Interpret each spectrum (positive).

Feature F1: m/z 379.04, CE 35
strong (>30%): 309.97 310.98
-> Likely inorganic or metal-containing ion. A better scan would help confirm this. Confidence 0.78. It comes off at 14.4 min.

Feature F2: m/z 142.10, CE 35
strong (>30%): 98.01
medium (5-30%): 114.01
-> Best ion formula, uncertain: C6H12N3O+. A better scan would help confirm this. It comes off at 14.4 min.

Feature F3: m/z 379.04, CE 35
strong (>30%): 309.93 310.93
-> Likely inorganic or metal-containing ion. A better scan would help confirm this. Confidence 0.78. It comes off at 14.4 min.

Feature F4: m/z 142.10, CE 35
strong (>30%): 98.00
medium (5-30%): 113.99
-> Best ion formula, uncertain: C6H12N3O+. A better scan would help confirm this. It comes off at 14.4 min.

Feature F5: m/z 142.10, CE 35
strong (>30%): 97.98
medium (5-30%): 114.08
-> Best ion formula, uncertain: C6H12N3O+. A better scan would help confirm this. It comes off at 14.5 min.

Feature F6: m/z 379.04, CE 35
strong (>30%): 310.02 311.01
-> Likely inorganic or metal-containing ion. A better scan would help confirm this. Confidence 0.78. It comes off at 14.5 min.

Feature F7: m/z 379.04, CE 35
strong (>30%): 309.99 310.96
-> Likely inorganic or metal-containing ion. A better scan would help confirm this. Confidence 0.78. It comes off at 14.5 min.

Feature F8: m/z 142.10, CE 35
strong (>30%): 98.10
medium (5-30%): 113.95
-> Composition C6H12N3O+; not identified further. A better scan would help confirm this. It comes off at 14.5 min.

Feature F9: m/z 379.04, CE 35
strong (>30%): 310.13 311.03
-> Likely inorganic or metal-containing ion. A better scan would help confirm this. Confidence 0.78. It comes off at 14.5 min.

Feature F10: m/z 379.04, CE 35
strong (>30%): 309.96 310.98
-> Likely inorganic or metal-containing ion. A better scan would help confirm this. Confidence 0.78. It comes off at 14.6 min.

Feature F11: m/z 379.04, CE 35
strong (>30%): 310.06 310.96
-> Likely inorganic or metal-containing ion. A better scan would help confirm this. Confidence 0.78. It comes off at 14.6 min.

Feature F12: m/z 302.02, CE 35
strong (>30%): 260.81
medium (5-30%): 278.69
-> Likely inorganic or metal-containing ion. A better scan would help confirm this. Confidence 0.78. It comes off at 14.7 min.

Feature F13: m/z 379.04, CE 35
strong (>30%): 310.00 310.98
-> Likely inorganic or metal-containing ion. A better scan would help confirm this. Confidence 0.78. It comes off at 14.7 min.

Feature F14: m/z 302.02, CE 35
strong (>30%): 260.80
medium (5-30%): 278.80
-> Likely inorganic or metal-containing ion. A better scan would help confirm this. Confidence 0.78. It comes off at 14.7 min.

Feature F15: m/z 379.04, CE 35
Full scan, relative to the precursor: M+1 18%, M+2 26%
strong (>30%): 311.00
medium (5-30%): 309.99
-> Likely inorganic or metal-containing ion. A better scan would help confirm this. Confidence 0.78. It comes off at 14.7 min.

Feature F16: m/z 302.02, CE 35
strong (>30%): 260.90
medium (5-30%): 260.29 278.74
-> Likely inorganic or metal-containing ion. A better scan would help confirm this. Confidence 0.78. It comes off at 14.8 min.

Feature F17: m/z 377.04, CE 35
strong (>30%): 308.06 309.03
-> Likely inorganic or metal-containing ion. A better scan would help confirm this. Confidence 0.78. It comes off at 14.8 min.

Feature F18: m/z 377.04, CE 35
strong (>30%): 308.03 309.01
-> Likely inorganic or metal-containing ion. A better scan would help confirm this. Confidence 0.78. It comes off at 14.9 min.

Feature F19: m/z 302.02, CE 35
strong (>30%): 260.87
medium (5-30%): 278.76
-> Likely inorganic or metal-containing ion. A better scan would help confirm this. Confidence 0.78. It comes off at 15.0 min.

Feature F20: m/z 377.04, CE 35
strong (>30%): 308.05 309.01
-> Likely inorganic or metal-containing ion. A better scan would help confirm this. Confidence 0.78. It comes off at 15.0 min.

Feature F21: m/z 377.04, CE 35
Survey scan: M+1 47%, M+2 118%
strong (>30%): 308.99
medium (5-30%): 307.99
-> Likely inorganic or metal-containing ion. A better scan would help confirm this. Confidence 0.78. It comes off at 15.0 min.

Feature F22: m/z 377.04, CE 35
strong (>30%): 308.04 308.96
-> Likely inorganic or metal-containing ion. A better scan would help confirm this. Confidence 0.78. It comes off at 15.0 min.

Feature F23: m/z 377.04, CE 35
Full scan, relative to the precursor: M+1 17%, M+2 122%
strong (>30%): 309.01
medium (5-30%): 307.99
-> Likely inorganic or metal-containing ion. A better scan would help confirm this. Confidence 0.78. It comes off at 15.1 min.

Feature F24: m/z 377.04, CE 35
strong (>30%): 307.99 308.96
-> Likely inorganic or metal-containing ion. A better scan would help confirm this. Confidence 0.78. It comes off at 15.1 min.

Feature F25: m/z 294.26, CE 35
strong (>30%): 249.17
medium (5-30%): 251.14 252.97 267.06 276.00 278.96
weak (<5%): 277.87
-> Best ion formula, uncertain: C15H36NO4+. This spectrum alone may not be enough to confirm it. It comes off at 15.1 min.

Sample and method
Instrument: LTQ-FT (Thermo Fisher Scientific)
Sample metadata: blank or medium control
Title: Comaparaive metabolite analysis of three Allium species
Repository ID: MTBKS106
